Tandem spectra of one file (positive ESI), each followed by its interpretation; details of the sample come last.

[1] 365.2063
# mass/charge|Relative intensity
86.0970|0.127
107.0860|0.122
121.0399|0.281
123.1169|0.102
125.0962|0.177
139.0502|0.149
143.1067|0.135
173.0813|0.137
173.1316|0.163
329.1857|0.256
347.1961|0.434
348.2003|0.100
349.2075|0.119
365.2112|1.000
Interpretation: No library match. Ranked ion formulas (unconfirmed): C19H29N2O5+ (score 0.88, explains 82%). The first would be C19H28N2O5 as [M+H]+. Under C19H29N2O5+: peaks explained: 347.1961 C19H27N2O4+, 329.1857 C19H25N2O3+, 173.0813 C8H13O4+, 143.1067 C8H15O2+, 139.0502 C6H7N2O2+, 125.0962 C8H13O+, 123.1169 C9H15+, 121.0399 C6H5N2O+, 107.0860 C8H11+, 86.0970 C5H12N+. Neutral losses: H2O to 347.1961, 2 H2O to 329.1857. RT 147 s.

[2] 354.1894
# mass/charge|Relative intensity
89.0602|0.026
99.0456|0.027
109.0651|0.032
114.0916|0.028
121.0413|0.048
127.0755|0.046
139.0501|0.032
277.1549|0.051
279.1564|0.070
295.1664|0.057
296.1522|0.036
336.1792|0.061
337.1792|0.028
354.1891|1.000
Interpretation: C16H29NNaO6+; most likely C16H29NO6 as [M+Na]+. No structure assigned. This ion alone may not settle the call. (p = 0.87). RT 148 s.
Assigned peaks: 354.1891 C16H29NNaO6+ precursor; 336.1792 C16H27NNaO5+ (H2O lost); 279.1564 C14H24NaO4+ (C2H5NO2 lost); 127.0755 C7H11O2+; 114.0916 C6H12NO+; 109.0651 C7H9O+; 89.0602 C4H9O2+

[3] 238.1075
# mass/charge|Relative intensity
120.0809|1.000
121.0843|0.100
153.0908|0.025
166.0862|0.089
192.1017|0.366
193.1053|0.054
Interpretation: Tentatively N-lactoyl-phenylalanine, CC(O)C(=O)NC(Cc1ccccc1)C(=O)O (C12H15NO4, [M+H]+). Class: Carboxylic acids and derivatives. (p = 0.60). RT 149 s.
Possible structures for C12H15NO4 [M+H]+ (probability): N-lactoyl-phenylalanine, CC(O)C(=O)NC(Cc1ccccc1)C(=O)O 60%; 3-hydroxypropionyl phenylalanine, O=C(CCO)NC(Cc1ccccc1)C(=O)O 7%; other 33%
Assigned peaks: 192.1017 C11H14NO2+ (CH2O2 lost); 166.0862 C9H12NO2+ (C3H4O2 lost); 120.0809 C8H10N+ (C4H6O4 lost)

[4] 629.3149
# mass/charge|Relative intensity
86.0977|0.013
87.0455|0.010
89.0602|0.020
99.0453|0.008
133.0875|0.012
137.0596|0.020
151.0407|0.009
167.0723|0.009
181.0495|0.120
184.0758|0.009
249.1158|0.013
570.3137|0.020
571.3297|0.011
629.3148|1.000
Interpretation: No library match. Formula: undetermined. Small ions: 89.0602 C4H9O2+. RT 151 s.

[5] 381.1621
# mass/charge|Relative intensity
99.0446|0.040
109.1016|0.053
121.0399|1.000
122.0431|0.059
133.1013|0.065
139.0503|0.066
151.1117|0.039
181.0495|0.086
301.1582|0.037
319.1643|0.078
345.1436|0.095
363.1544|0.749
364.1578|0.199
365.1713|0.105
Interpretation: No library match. Formula: undetermined. Small ions: 139.0503 C6H7N2O2+, 133.1013 C10H13+, 109.1016 C8H13+. RT 152 s.

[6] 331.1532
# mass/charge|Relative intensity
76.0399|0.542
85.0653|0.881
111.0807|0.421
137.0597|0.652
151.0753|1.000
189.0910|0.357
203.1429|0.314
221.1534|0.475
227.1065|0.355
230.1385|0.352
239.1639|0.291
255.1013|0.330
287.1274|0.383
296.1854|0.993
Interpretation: C19H23O5+; most likely C19H22O5 as [M+H]+. No structure assigned. This scan alone may not settle the call. (p = 0.72). RT 152 s.
Assigned peaks: 287.1274 C17H19O4+ (C2H4O lost); 255.1013 C16H15O3+ (C3H8O2 lost); 227.1065 C15H15O2+ (C4H8O3 lost); 203.1429 C14H19O+ (C5H4O4 lost); 189.0910 C12H13O2+ (C7H10O3 lost); 151.0753 C9H11O2+ (C10H12O3 lost); 137.0597 C8H9O2+ (C11H14O3 lost); 111.0807 C7H11O+; 85.0653 C5H9O+

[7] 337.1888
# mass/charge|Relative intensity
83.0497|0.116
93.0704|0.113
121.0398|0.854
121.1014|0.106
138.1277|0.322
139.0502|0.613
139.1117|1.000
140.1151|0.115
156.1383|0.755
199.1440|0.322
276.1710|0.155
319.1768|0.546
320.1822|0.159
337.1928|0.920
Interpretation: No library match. Ranked ion formulas (unconfirmed): C19H26N2NaO2+ (score 0.10, explains 75%). Small ions: 139.0502 C6H7N2O2+, 138.1277 C9H16N+, 121.1014 C9H13+, 93.0704 C7H9+, 83.0497 C5H7O+. RT 160 s.

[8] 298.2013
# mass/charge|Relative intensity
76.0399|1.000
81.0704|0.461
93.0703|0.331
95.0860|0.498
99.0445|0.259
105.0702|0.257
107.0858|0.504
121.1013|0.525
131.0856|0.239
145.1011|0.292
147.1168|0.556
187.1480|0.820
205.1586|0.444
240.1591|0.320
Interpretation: Tentatively the lipid FA 14:2;O amide of glycine (C16H27NO4, [M+H]+). (p = 0.55). RT 162 s.
Assigned peaks: 240.1591 C13H22NO3+ (C3H6O lost); 205.1586 C14H21O+ (C2H7NO3 lost); 187.1480 C14H19+ (C2H9NO4 lost); 147.1168 C11H15+ (C5H13NO4 lost); 145.1011 C11H13+ (C5H15NO4 lost); 131.0856 C10H11+ (C6H17NO4 lost); 121.1013 C9H13+ (C7H15NO4 lost); 107.0858 C8H11+ (C8H17NO4 lost); 105.0702 C8H9+ (C8H19NO4 lost); 99.0445 C5H7O2+ (C11H21NO2 lost); 95.0860 C7H11+; 93.0703 C7H9+; 81.0704 C6H9+; 76.0399 C2H6NO2+

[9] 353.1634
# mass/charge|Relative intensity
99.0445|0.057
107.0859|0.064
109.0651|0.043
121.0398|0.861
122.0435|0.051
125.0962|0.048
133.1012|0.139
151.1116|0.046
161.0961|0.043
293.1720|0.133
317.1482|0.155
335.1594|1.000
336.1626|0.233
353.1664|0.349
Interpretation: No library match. Formula: undetermined. Small ions: 133.1012 C10H13+, 107.0859 C8H11+, 99.0445 C5H7O2+. RT 164 s.

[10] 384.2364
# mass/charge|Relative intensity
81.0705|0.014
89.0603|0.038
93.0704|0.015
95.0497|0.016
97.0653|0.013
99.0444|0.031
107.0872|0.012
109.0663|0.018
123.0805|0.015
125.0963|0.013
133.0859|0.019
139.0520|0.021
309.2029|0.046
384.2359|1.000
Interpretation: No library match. Formula: undetermined. Small ions: 125.0963 C8H13O+, 99.0444 C5H7O2+, 97.0653 C6H9O+, 95.0497 C6H7O+, 93.0704 C7H9+, 89.0603 C4H9O2+, 81.0705 C6H9+. RT 170 s.

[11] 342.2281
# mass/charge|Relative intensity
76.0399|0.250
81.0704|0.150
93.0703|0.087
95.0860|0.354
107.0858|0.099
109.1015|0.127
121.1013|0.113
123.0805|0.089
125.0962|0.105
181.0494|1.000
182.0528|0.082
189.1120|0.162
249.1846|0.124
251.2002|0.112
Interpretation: Best ion formula, uncertain: C18H32NO5+. This spectrum alone may not be enough to confirm it. (p = 0.56). RT 171 s.
Assigned peaks: 251.2002 C16H27O2+ (C2H5NO3 lost); 249.1846 C16H25O2+ (C2H7NO3 lost); 189.1120 C9H17O4+ (C9H15NO lost); 181.0494 C9H9O4+ (C9H23NO lost); 125.0962 C8H13O+; 121.1013 C9H13+; 109.1015 C8H13+; 107.0858 C8H11+; 95.0860 C7H11+; 93.0703 C7H9+; 81.0704 C6H9+

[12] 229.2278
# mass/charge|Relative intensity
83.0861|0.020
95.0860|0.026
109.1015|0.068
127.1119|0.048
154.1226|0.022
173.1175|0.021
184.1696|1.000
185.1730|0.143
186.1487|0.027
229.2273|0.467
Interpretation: Likely N-[3-(dimethylamino)propyl]octanamide, CCCCCCCC(=O)NCCCN(C)C (C13H28N2O, [M+H]+). Class: Fatty Acyls. (p = 0.77). RT 174 s.
Possible structures for C13H28N2O [M+H]+ (probability): N-[3-(dimethylamino)propyl]octanamide, CCCCCCCC(=O)NCCCN(C)C 77%; other 23%
Assigned peaks: 229.2273 C13H29N2O+ precursor; 184.1696 C11H22NO+ (C2H7N lost); 127.1119 C8H15O+ (C5H14N2 lost); 109.1015 C8H13+ (C5H16N2O lost)

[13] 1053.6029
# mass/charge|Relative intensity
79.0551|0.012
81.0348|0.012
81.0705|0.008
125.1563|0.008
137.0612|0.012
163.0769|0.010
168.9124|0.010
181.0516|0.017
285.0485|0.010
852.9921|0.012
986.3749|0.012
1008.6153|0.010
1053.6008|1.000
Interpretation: Best ion formula, uncertain: C46H94NaO24+. This ion alone may not settle the call. RT 181 s.

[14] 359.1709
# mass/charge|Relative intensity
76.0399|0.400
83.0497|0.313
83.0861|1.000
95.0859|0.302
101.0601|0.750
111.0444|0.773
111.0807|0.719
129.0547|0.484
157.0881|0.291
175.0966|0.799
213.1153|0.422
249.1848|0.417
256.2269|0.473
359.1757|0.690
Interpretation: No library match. Ranked ion formulas (unconfirmed): C18H23N4O4+ (score 0.39, explains 83%). Small ions: 129.0547 C6H9O3+, 111.0807 C7H11O+, 111.0444 C6H7O2+, 101.0601 C5H9O2+, 95.0859 C7H11+, 83.0861 C6H11+, 83.0497 C5H7O+, 76.0399 C2H6NO2+. RT 185 s.

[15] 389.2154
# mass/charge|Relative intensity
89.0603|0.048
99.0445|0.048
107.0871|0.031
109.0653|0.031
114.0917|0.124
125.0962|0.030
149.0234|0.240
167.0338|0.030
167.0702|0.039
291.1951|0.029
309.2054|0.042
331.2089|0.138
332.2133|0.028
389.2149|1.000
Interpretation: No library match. Formula: undetermined. Small ions: 125.0962 C8H13O+, 114.0917 C6H12NO+, 109.0653 C7H9O+, 99.0445 C5H7O2+, 89.0603 C4H9O2+. RT 185 s.

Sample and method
Species: Homo sapiens
Acquired on: Q Exactive
Preparation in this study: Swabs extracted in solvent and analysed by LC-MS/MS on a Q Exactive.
Material: skin swab
Area: left
Title: MS Group 3 through 3
Accession: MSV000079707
